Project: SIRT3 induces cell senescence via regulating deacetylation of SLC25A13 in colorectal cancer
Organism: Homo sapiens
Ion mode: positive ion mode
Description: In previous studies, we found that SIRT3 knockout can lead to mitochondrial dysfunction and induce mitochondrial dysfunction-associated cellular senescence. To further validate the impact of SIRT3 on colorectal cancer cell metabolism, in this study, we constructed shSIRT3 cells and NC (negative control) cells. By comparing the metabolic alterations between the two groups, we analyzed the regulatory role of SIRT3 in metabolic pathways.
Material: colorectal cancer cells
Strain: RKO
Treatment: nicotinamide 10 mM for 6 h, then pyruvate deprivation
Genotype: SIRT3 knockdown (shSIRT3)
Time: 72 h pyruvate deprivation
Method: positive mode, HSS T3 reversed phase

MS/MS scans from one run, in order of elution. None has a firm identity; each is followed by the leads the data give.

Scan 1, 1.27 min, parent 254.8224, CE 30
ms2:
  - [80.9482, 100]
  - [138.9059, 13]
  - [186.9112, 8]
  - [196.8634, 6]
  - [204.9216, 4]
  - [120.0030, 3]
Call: Probably not a sample metabolite as such: salt cluster ion, Cl4Na5+. (p = 0.97)

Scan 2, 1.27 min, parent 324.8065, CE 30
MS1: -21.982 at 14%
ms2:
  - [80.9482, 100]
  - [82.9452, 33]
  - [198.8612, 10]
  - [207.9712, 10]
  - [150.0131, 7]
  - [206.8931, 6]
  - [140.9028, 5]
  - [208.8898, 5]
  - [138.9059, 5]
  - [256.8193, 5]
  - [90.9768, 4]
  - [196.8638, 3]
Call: Likely inorganic or metal-containing ion. (p = 0.80)

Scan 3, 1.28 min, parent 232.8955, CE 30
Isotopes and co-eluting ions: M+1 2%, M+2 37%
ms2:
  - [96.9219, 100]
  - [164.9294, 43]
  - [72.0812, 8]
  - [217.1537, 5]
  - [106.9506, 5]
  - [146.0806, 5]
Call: Probably not a sample metabolite as such: salt cluster ion, C2O2ClF3Na2K+. (p = 0.96)

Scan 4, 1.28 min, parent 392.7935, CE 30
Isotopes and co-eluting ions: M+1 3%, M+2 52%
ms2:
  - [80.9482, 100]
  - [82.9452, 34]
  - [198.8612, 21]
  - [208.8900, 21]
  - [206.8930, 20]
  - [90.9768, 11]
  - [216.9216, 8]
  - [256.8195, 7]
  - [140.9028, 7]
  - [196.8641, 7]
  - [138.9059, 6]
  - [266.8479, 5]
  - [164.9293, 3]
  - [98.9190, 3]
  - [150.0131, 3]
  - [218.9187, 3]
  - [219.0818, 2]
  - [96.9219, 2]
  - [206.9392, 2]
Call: Likely inorganic or metal-containing ion. (p = 0.80)

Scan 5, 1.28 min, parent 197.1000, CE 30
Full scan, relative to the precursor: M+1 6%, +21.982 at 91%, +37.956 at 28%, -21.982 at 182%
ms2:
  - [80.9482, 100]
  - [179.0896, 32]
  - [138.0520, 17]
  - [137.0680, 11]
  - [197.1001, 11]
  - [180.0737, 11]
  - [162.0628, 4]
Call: Composition C6H14N4NaO2+; not identified further. Much of the strong signal is not assigned to this ion.

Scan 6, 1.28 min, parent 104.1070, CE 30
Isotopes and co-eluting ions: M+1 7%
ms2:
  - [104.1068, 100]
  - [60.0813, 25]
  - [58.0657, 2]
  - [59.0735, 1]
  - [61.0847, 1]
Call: Tentatively Choline, C[N+](C)(C)CCO (C5H14NO, [M]+). Likely class: Organonitrogen compounds. (p = 0.69).
Assigned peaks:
58.0657 C3H8N+ (C2H6O lost)
60.0813 C3H10N+ (C2H4O lost)
104.1068 precursor
Ranked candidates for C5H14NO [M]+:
Choline, C[N+](C)(C)CCO: 69%
other: 31%

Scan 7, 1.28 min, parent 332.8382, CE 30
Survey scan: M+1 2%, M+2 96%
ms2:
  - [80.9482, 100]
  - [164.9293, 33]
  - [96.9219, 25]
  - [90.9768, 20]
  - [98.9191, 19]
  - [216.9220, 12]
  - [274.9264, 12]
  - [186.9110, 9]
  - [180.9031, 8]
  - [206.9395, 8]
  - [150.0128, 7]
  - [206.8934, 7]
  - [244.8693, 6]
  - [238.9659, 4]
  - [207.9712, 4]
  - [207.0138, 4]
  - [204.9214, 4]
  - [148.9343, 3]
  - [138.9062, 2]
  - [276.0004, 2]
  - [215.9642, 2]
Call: Likely inorganic or metal-containing ion. (p = 0.80)

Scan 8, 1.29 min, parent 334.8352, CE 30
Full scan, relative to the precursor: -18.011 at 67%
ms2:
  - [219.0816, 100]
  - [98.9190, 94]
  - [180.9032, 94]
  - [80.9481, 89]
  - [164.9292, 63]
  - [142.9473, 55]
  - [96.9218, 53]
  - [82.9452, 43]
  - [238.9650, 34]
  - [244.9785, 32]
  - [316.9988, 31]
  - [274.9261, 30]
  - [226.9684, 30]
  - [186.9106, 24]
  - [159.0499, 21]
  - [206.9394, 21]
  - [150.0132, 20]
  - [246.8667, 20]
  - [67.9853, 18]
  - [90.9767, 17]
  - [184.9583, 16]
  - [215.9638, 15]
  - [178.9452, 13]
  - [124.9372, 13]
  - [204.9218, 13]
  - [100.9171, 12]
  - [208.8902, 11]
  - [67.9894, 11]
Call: Likely inorganic or metal-containing ion. (p = 0.80)

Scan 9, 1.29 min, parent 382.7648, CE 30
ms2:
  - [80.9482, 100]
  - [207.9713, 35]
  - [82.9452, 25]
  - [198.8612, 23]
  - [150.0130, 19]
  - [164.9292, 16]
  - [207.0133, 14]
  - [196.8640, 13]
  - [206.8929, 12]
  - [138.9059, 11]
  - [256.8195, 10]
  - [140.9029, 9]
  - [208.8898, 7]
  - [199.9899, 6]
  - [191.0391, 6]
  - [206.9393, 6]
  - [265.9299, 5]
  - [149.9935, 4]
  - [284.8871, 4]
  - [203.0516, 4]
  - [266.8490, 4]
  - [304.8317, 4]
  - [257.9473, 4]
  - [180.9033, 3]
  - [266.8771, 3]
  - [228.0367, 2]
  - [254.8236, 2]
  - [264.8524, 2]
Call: Likely inorganic or metal-containing ion. (p = 0.80)

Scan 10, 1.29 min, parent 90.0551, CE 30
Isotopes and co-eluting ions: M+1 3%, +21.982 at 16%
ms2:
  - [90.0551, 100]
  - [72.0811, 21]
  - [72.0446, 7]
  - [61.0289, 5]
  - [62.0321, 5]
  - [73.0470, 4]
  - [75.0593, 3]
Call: Likely formula C3H7NO2 ([M+H]+, ion C3H8NO2+).

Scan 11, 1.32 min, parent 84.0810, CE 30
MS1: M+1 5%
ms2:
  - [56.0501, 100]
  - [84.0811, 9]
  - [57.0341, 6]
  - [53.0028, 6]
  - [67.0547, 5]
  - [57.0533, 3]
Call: Likely formula C5H9N ([M+H]+, ion C5H10N+). (p = 0.71).
Assigned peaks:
56.0501 C3H6N+ (C2H4 lost)
67.0547 C5H7+ (NH3 lost)
84.0811 precursor
Ranked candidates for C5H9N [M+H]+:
Pentanenitrile, CCCCC#N: 31%
2-methyl-3-methylideneazetidine, C=C1CNC1C: 4%
other: 65%

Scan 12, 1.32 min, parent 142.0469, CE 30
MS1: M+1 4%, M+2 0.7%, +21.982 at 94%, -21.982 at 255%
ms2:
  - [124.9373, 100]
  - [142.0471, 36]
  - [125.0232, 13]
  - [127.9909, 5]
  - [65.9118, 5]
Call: Composition C4H9NNaO3+; not identified further. Another ion of the same compound would help confirm this. Much of the strong signal is not assigned to this ion.

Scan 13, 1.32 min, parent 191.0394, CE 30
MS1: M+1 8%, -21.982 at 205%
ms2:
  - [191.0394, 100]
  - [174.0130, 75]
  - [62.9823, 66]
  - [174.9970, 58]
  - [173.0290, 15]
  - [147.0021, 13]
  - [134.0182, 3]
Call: Mass differences fit NH3 to 174.0130, H2O to 173.0290.

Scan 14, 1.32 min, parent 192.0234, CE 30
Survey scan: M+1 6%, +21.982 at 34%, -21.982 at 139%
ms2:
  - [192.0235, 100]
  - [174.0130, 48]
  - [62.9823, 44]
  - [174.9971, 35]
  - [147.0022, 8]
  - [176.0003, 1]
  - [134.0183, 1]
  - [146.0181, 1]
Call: Mass differences fit NH3 to 174.9971, H2O to 174.0130, CH3NO to 147.0022, C5H7NO3 to 62.9823.

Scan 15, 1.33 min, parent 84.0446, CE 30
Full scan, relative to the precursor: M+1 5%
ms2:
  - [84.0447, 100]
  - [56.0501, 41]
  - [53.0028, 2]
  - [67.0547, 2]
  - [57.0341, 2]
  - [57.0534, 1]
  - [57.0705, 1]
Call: Best ion formula, uncertain: C4H6NO+. (p = 0.83).
Assigned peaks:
53.0028 C3HO+ (CH5N lost)
56.0501 C3H6N+ (CO lost)
57.0341 C3H5O+ (HCN lost)
84.0447 precursor

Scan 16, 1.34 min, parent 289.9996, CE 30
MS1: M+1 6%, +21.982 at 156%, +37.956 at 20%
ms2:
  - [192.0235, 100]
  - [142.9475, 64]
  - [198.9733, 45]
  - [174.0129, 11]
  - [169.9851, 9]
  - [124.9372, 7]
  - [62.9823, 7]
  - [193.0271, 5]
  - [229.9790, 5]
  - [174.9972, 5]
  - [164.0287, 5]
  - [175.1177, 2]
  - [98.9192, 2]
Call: Formula candidates: C6H14NO6P2S+ (score 0.40, explains 75%). Mass differences fit H3PO4 to 192.0235.

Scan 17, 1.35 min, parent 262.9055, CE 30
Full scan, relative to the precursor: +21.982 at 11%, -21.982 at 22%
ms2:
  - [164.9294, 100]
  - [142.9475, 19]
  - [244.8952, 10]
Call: Likely inorganic or metal-containing ion. (p = 0.80)

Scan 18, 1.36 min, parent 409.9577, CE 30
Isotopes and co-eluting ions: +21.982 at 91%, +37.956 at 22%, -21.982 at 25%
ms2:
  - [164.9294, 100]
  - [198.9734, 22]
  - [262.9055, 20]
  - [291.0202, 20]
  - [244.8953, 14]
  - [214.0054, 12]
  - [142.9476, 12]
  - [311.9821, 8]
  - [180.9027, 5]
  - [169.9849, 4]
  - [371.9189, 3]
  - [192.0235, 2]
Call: Likely inorganic or metal-containing ion. (p = 0.80)

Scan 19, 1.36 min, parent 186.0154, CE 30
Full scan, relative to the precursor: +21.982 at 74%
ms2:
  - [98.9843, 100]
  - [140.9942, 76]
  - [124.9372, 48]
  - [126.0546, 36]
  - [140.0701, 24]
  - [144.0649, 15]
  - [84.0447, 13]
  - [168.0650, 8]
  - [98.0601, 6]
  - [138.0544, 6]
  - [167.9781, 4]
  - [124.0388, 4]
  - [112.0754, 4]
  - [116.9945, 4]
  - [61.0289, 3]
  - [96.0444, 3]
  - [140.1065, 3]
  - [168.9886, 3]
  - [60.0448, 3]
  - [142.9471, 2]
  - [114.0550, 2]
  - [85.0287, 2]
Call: Likely glutamic acid, NC(CCC(=O)O)C(=O)O (C5H9NO4, [M+K]+). Likely class: Carboxylic acids and derivatives. Another ion of the same compound would help confirm this. (p = 0.87).
Assigned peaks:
84.0447 C4H6NO+
98.9843 C2H4KO2+ (C3H5NO2 lost)
140.9942 C4H6KO3+ (CH3NO lost)
